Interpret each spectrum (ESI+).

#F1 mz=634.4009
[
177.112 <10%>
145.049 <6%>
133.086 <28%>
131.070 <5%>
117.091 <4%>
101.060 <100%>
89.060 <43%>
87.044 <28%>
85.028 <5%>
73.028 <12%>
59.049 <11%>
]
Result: Ion formula probably C28H60NO14+. RT = 246 s

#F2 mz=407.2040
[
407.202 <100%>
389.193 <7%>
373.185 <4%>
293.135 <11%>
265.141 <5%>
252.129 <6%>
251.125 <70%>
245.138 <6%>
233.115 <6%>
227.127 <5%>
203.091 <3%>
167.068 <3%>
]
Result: C20H32NaO7+; most likely C20H32O7 as [M+Na]+. No structure assigned. RT = 247 s

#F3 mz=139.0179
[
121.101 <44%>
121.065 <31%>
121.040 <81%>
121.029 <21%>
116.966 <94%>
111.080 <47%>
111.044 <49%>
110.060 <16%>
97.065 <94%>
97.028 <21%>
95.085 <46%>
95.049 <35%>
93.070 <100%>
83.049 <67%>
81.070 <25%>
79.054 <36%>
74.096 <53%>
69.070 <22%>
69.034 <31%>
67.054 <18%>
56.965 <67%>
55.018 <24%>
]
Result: Unassigned. RT = 247 s

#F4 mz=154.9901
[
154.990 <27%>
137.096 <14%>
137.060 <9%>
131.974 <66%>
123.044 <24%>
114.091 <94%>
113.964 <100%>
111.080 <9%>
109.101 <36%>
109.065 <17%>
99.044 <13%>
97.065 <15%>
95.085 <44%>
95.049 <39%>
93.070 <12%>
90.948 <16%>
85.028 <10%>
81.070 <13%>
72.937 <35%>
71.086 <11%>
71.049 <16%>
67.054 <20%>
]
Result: Reads as iron adduct ion (FeC4H7N2O+). A better scan would help confirm this. RT = 247 s

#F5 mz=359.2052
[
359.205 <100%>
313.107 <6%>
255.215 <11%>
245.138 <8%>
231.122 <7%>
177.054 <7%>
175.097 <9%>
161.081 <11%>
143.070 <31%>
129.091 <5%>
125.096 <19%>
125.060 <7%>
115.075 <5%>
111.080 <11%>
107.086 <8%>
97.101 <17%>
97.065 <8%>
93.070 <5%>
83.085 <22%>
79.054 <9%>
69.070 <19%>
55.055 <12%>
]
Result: C18H31O7+; most likely C18H30O7 as [M+H]+. No structure assigned. RT = 247 s.
Ranked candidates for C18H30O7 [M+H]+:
- 9-[(8-carboxyoctanoyl)oxy]-9-oxononanoic acid, O=C(O)CCCCCCCC(=O)OC(=O)CCCCCCCC(=O)O 13%
- not listed 87%

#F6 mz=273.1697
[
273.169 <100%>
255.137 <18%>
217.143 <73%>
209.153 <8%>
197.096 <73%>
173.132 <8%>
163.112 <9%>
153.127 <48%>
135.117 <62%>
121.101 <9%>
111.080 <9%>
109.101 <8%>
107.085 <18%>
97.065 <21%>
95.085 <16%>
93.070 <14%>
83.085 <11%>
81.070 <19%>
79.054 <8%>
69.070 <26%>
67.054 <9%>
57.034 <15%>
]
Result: Mass differences fit CH2O2 + H2O to 209.153. C14H25O5+; most likely C14H24O5 as [M+H]+. No structure assigned. RT = 248 s

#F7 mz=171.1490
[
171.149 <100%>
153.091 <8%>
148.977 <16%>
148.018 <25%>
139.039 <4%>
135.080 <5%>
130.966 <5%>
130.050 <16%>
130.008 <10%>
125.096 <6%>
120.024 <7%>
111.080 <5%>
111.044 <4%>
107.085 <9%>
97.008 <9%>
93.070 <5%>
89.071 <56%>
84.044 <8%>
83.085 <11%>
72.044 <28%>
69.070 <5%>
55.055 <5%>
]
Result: [M+H]+ of C9H18N2O; a weak lead is 3-Cyclohexyl-1,1-dimethylurea, CN(C)C(=O)NC1CCCCC1 or something close to it. RT = 248 s.
Ranked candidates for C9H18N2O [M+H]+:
- 3-Cyclohexyl-1,1-dimethylurea, CN(C)C(=O)NC1CCCCC1 47%
- not listed 53%

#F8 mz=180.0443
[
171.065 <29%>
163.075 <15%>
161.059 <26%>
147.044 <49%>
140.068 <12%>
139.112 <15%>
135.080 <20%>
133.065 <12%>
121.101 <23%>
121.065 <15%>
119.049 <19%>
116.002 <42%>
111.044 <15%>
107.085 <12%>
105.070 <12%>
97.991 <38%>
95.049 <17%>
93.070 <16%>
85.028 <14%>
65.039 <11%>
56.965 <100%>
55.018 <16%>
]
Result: Small ions: 105.070 C8H9+, 85.028 C4H5O2+, 55.018 C3H3O+. RT = 249 s

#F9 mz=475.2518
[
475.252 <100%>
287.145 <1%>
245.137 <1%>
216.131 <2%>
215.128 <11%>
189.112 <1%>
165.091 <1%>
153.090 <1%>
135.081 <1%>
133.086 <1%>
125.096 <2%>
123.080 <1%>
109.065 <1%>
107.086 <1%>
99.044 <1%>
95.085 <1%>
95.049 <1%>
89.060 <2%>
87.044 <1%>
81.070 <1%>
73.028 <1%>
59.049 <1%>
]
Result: Ion formula probably C21H40NaO10+. Another ion of the same compound would help confirm this. RT = 249 s

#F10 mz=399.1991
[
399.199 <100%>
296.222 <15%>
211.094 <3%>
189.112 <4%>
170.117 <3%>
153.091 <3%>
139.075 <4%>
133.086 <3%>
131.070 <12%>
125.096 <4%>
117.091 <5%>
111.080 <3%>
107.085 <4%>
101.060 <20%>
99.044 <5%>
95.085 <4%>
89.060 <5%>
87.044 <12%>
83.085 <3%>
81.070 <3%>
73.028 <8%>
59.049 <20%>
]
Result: Ion formula probably C18H32NaO8+. Another ion of the same compound would help confirm this. RT = 249 s

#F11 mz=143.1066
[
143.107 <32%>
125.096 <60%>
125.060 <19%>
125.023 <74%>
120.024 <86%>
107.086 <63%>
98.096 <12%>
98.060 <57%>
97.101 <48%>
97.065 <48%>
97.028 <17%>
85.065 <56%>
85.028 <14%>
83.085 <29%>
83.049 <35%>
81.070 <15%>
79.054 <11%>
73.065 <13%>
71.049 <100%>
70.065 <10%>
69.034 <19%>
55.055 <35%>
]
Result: Mass differences fit H2O to 125.096, 2 H2O to 107.086, CH2O2 to 97.101, C2H6O to 97.065. Small ions: 125.096 C8H13O+, 98.060 C5H8NO+, 71.049 C4H7O+. RT = 250 s

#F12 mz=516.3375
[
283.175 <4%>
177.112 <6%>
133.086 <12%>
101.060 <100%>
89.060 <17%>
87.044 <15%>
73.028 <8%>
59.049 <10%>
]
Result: Ion formula probably C23H50NO11+. RT = 251 s

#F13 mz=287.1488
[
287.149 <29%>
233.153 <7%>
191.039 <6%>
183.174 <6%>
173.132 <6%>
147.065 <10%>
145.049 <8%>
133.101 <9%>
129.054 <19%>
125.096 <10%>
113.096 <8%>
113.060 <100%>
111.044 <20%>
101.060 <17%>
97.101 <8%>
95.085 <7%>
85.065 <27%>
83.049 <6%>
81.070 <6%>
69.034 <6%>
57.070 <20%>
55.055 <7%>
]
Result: Ion formula probably C14H23O6+. RT = 252 s

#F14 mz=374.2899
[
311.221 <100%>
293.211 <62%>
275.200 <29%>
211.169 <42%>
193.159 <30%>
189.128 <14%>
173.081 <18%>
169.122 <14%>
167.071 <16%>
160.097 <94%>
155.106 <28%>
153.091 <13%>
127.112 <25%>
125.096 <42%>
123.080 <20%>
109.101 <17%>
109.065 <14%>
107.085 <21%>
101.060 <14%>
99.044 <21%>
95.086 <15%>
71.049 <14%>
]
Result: Composition C20H40NO5+; not identified further. A better scan would help confirm this. RT = 252 s

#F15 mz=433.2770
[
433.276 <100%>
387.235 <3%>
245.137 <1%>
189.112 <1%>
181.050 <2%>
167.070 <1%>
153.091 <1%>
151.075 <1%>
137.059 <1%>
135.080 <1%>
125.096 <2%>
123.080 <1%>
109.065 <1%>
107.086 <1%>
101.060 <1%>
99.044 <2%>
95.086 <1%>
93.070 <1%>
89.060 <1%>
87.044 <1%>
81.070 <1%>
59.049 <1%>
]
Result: Mass differences fit C2H6O to 387.235. Small ions: 125.096 C8H13O+, 123.080 C8H11O+, 99.044 C5H7O2+. Formula candidates: C20H42NaO8+ (score 0.12, explains 96%). RT = 252 s

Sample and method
Source given for the study: built environment
Mass spectrometer: Q Exactive
Surface location: building_door_handle
Material: metal surface swab
Extract: 50% ethanol
Setting: office building
Method: C18 positive ESI Q Exactive Plus
Title: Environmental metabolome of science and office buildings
